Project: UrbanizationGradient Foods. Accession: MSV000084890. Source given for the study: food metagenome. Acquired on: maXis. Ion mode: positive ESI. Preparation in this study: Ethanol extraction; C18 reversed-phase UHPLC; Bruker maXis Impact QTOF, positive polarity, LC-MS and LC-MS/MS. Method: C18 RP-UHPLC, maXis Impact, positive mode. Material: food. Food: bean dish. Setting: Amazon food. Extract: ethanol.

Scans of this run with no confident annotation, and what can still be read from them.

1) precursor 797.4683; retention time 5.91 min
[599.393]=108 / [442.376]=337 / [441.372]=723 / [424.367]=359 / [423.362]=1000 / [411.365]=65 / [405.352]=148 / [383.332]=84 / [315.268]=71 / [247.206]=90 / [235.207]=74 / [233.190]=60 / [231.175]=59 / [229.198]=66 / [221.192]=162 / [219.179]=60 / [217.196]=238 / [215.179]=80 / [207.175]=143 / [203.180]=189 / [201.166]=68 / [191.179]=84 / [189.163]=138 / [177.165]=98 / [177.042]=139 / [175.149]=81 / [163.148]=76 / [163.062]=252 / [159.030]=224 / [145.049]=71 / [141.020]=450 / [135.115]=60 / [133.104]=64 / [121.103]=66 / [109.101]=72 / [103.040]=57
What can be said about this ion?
[M+H]+ of C42H68O14; a weak lead is Soyasaponin III, CC1(C)CC(O)C2(C)CCC3(C)C(=CCC4C5(C)CCC(OC6OC(C(=O)O)C(O)C(O)C6OC6OC(CO)C(O)C(O)C6O)C(C)(CO)C5CCC43C)C2C1 or something close to it. Class: Prenol lipids. (p = 0.68).
Ranked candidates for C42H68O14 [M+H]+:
  Soyasaponin III, CC1(C)CC(O)C2(C)CCC3(C)C(=CCC4C5(C)CCC(OC6OC(C(=O)O)C(O)C(O)C6OC6OC(CO)C(O)C(O)C6O)C(C)(CO)C5CCC43C)C2C1 (0.68)
  CC1(C)CC2C3=CCC4C5(C)CCC(OC6OC(C(=O)O)C(O)C(O)C6OC6OC(CO)C(O)C(O)C6O)C(C)(CO)C5CCC4(C)C3(C)CCC2(C)CC1O (0.07)
  other (0.25)
Peak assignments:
  103.040 = C4H7O3+
  109.101 = C8H13+
  121.103 = C9H13+
  141.020 = C6H5O4+
  159.030 = C6H7O5+
  163.062 = C6H11O5+
  163.148 = C12H19+
  175.149 = C13H19+
  177.042 = C6H9O6+
  177.165 = C13H21+
  191.179 = C14H23+
  201.166 = C15H21+
  203.180 = C15H23+
  207.175 = C14H23O+
  215.179 = C16H23+
  217.196 = C16H25+
  221.192 = C15H25O+
  229.198 = C17H25+
  231.175 = C16H23O+
  233.190 = C16H25O+
  235.207 = C16H27O+
  247.206 = C17H27O+
  315.268 = C22H35O+
  383.332 = C27H43O+
  405.352 = C30H45+
  411.365 = C29H47O+
  423.362 = C30H47O+

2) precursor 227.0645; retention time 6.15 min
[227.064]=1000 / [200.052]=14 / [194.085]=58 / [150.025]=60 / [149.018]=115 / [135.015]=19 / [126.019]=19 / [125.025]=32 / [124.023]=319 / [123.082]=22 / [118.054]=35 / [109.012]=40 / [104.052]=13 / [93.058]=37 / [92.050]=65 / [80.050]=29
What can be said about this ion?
[M+H]+ of C13H10N2S; best candidate, uncertain: N-phenyl-1,3-benzothiazol-2-amine, c1ccc(Nc2nc3ccccc3s2)cc1. (p = 0.55).
Ranked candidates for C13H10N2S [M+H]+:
  N-phenyl-1,3-benzothiazol-2-amine, c1ccc(Nc2nc3ccccc3s2)cc1 (0.55)
  other (0.45)
Peak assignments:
  80.050 = C5H6N+
  92.050 = C6H6N+
  109.012 = C6H5S+
  124.023 = C6H6NS+
  149.018 = C7H5N2S+ (C6H6 lost)
  227.064 = C13H11N2S+ precursor

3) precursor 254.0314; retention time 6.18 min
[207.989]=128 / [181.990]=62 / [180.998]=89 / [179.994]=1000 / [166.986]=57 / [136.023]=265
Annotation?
[M+H]+ of C11H11NO2S2, probably ethyl 2-(1,3-benzothiazol-2-ylsulfanyl)acetate, CCOC(=O)CSc1nc2ccccc2s1. (p = 0.74).
Ranked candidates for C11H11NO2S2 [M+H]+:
  ethyl 2-(1,3-benzothiazol-2-ylsulfanyl)acetate, CCOC(=O)CSc1nc2ccccc2s1 (0.74)
  other (0.26)
Peak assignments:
  136.023 = C7H6NS+ (piece *c1nc2ccccc2s1)
  179.994 = C8H6NS2+ (piece *CSc1nc2ccccc2s1)
  207.989 = C9H6NOS2+ (C2H6O lost)

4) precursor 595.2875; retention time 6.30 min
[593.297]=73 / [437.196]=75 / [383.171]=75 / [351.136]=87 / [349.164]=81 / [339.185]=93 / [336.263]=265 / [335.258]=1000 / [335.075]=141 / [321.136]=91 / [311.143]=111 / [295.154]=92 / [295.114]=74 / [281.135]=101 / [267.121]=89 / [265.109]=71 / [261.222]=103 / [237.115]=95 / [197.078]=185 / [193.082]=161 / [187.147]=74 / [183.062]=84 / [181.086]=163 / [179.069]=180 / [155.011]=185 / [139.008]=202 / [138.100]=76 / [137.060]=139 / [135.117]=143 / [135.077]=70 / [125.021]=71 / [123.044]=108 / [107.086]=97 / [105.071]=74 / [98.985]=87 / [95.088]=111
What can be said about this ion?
Tentatively the lipid LPI 18:3 (C27H47O12P, [M+H]+). (p = 0.56).
Peak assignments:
  98.985 = H4O4P+
  105.071 = C8H9+
  107.086 = C8H11+
  135.117 = C10H15+
  155.011 = C3H8O5P+
  181.086 = C10H13O3+
  261.222 = C18H29O+
  265.109 = C14H17O5+
  267.121 = C21H15+
  281.135 = C22H17+
  295.154 = C16H23O5+
  335.075 = C9H20O11P+
  335.258 = C21H35O3+
  339.185 = C18H27O6+
  349.164 = C12H30O9P+
  383.171 = C19H27O8+
  437.196 = C19H34O9P+

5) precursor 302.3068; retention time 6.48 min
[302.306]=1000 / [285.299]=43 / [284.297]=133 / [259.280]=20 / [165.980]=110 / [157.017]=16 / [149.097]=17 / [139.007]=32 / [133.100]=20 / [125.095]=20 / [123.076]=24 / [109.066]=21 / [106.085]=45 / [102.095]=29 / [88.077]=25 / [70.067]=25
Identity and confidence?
Composition C18H40NO2+; not identified further.

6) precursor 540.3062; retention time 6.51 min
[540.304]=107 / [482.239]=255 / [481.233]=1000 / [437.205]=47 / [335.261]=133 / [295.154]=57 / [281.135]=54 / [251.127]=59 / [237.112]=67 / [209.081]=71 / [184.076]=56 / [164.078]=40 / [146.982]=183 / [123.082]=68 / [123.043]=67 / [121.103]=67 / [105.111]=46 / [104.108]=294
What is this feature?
Ion C26H48NNaO7P+, likely [M+Na]+ of C26H48NO7P; structure open. (p = 0.75).
Peak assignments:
  104.108 = C5H14NO+
  121.103 = C9H13+
  146.982 = C2H5NaO4P+
  251.127 = C12H20NaO4+
  481.233 = C23H39NaO7P+ (C3H9N lost)
  540.304 = C26H48NNaO7P+ precursor

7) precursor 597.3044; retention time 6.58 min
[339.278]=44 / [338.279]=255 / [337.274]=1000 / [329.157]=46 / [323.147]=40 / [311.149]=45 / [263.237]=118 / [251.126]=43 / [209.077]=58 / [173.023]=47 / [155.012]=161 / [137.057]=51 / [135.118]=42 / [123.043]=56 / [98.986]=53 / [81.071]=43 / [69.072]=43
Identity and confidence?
Tentatively the lipid LPI 18:2 (C27H49O12P, [M+H]+). (p = 0.56).
Peak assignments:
  81.071 = C6H9+
  98.986 = H4O4P+
  135.118 = C10H15+
  155.012 = C3H8O5P+
  173.023 = C3H10O6P+
  263.237 = C18H31O+
  323.147 = C24H19O+
  329.157 = C16H26O5P+
  337.274 = C21H37O3+

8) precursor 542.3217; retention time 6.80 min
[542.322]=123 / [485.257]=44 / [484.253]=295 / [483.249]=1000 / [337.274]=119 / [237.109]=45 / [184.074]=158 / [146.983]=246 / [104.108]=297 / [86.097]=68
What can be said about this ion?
Ion C26H50NNaO7P+, likely [M+Na]+ of C26H50NO7P; structure open. (p = 0.97).
Peak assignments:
  86.097 = C5H12N+
  104.108 = C5H14NO+
  146.983 = C2H5NaO4P+
  483.249 = C23H41NaO7P+ (C3H9N lost)
  542.322 = C26H50NNaO7P+ precursor

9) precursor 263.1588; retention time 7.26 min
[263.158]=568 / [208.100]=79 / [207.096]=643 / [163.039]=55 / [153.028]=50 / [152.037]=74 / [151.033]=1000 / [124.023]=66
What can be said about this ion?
[M+H]+ of C15H22N2S; best candidate, uncertain: N,N-dibutyl-1,3-benzothiazol-2-amine, CCCCN(CCCC)c1nc2ccccc2s1. Class: Benzothiazoles. (p = 0.52).
Ranked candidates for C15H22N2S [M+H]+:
  N,N-dibutyl-1,3-benzothiazol-2-amine, CCCCN(CCCC)c1nc2ccccc2s1 (0.52)
  N,N-bis(2-methylpropyl)-1,3-benzothiazol-2-amine, CC(C)CN(CC(C)C)c1nc2ccccc2s1 (0.04)
  other (0.44)
Peak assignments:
  124.023 = C6H6NS+
  151.033 = C7H7N2S+
  207.096 = C11H15N2S+ (C4H8 lost)
  263.158 = C15H23N2S+ precursor

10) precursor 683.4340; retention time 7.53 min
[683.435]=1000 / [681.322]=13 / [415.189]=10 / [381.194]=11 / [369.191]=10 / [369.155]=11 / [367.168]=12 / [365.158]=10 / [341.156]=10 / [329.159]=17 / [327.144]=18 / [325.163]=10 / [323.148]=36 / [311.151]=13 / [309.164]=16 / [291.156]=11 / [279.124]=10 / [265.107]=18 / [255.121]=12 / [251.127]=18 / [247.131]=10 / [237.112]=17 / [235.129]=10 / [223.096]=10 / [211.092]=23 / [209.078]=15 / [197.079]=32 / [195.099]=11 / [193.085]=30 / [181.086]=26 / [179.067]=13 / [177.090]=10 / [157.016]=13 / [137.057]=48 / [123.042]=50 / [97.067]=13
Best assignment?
Tentative composition C35H64NaO11+. This ion alone may not settle the call. (p = 0.68).
Peak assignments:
  97.067 = C6H9O+
  177.090 = C9H14NaO2+
  193.085 = C9H14NaO3+
  223.096 = C10H16NaO4+
  247.131 = C13H20NaO3+
  251.127 = C12H20NaO4+
  265.107 = C12H18NaO5+
  381.194 = C18H30NaO7+
  683.435 = C35H64NaO11+ precursor

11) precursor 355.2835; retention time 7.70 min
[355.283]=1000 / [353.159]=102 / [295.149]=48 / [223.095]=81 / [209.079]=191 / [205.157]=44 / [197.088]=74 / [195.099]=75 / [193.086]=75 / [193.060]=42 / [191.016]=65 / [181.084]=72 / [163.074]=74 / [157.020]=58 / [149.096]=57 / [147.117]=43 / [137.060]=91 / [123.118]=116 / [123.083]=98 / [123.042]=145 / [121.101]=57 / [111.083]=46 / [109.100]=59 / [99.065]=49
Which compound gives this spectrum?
Low-mass fragments fit 123.118 C9H15+, 111.083 C7H11O+. No confident formula. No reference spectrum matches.

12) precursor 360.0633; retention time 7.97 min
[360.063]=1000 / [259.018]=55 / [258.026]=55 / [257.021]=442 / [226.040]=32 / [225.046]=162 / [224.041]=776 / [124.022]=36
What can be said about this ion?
Tentative composition C20H14N3S2+. (p = 0.58).
Peak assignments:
  124.022 = C6H6NS+
  360.063 = C20H14N3S2+ precursor

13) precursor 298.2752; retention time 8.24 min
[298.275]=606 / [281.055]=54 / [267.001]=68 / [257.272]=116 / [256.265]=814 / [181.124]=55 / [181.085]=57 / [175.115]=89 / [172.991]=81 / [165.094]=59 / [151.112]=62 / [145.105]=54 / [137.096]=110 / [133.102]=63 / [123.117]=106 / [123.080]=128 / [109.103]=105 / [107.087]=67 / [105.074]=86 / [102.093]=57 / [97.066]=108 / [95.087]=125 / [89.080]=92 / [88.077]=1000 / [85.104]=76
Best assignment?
Ion C18H36NO2+, likely [M+H]+ of C18H35NO2; structure open. (p = 0.78).
Ranked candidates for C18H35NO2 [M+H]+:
  1-morpholin-4-yltetradecan-1-one, CCCCCCCCCCCCCC(=O)N1CCOCC1 (0.13)
  N-acetylhexadecanamide, CCCCCCCCCCCCCCCC(=O)NC(C)=O (0.03)
  CCCCCCCCCCCCCC(=O)NC(=O)CCC (in silico) (0.03)
  other (0.81)
Peak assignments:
  88.077 = C4H10NO+
  95.087 = C7H11+
  97.066 = C6H9O+
  102.093 = C5H12NO+
  107.087 = C8H11+
  109.103 = C8H13+
  123.117 = C9H15+
  133.102 = C10H13+
  137.096 = C9H13O+
  151.112 = C10H15O+
  256.265 = C16H34NO+ (C2H2O lost)
  298.275 = C18H36NO2+ precursor

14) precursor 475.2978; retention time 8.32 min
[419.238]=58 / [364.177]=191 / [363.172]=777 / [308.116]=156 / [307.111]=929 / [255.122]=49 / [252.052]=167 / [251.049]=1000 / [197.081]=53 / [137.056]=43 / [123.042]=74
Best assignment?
Ion C28H44O4P+, likely [M+H]+ of C28H43O4P; structure open. Class: Organic phosphoric acids and derivatives. (p = 0.88).
Ranked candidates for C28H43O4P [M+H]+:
  bis(2,4-ditert-butylphenyl) hydrogen phosphate, CC(C)(C)c1ccc(OP(=O)(O)Oc2ccc(C(C)(C)C)cc2C(C)(C)C)c(C(C)(C)C)c1 (0.30)
  bis(2,6-ditert-butylphenyl) hydrogen phosphate, CC(C)(C)c1cccc(C(C)(C)C)c1OP(=O)(O)Oc1c(C(C)(C)C)cccc1C(C)(C)C (0.07)
  CC(C)(C)CC(C)(C)c1ccc(OP(=O)(O)Oc2ccc(C(C)(C)CC(C)(C)C)cc2)cc1 (0.04)
  bis(3,5-ditert-butylphenyl) hydrogen phosphate, CC(C)(C)c1cc(OP(=O)(O)Oc2cc(C(C)(C)C)cc(C(C)(C)C)c2)cc(C(C)(C)C)c1 (0.03)
  other (0.56)
Peak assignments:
  307.111 = C16H20O4P+
  363.172 = C20H28O4P+
  419.238 = C24H36O4P+ (C4H8 lost)

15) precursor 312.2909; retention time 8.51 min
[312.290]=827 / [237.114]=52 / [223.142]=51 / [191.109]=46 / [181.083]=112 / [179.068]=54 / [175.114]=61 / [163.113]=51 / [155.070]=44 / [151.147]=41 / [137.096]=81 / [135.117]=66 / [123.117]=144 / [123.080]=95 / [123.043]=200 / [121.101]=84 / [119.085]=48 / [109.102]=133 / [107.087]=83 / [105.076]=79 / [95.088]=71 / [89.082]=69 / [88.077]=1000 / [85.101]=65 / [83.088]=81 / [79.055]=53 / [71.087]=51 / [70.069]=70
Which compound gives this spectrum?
Composition C19H38NO2+; not identified further. A better scan would help confirm this. (p = 0.98).
Peak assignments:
  71.087 = C5H11+
  79.055 = C6H7+
  85.101 = C6H13+
  88.077 = C4H10NO+
  107.087 = C8H11+
  109.102 = C8H13+
  119.085 = C9H11+
  121.101 = C9H13+
  123.117 = C9H15+
  135.117 = C10H15+
  137.096 = C9H13O+
  163.113 = C11H15O+
  312.290 = C19H38NO2+ precursor
